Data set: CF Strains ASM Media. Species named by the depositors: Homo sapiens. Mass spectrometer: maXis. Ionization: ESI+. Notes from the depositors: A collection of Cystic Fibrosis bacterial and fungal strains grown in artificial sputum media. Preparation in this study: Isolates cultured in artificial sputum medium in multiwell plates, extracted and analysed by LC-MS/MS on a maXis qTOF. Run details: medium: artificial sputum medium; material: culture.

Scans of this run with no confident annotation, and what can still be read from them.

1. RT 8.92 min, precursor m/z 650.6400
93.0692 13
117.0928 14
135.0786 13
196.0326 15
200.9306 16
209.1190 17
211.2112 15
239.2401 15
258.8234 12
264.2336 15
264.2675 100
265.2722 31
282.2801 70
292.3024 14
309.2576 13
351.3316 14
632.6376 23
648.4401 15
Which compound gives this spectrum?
Tentatively the lipid Cer 42:1;O2 (C42H83NO3, [M+H]+). Much of the strong signal is not assigned to this ion.

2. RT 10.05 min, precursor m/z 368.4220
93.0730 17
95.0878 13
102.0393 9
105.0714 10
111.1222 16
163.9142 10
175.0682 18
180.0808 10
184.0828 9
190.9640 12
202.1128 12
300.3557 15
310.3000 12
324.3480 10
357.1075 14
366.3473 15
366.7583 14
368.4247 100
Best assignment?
Ion formula probably C25H54N+. This scan alone may not settle the call. Much of the strong signal is not assigned to this ion.

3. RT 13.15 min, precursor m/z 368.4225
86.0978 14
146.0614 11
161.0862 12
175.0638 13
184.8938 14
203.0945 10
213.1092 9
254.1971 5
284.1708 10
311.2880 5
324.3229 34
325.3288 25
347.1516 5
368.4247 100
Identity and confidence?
Ion formula probably C25H54N+. This scan alone may not settle the call. Much of the strong signal is not assigned to this ion.
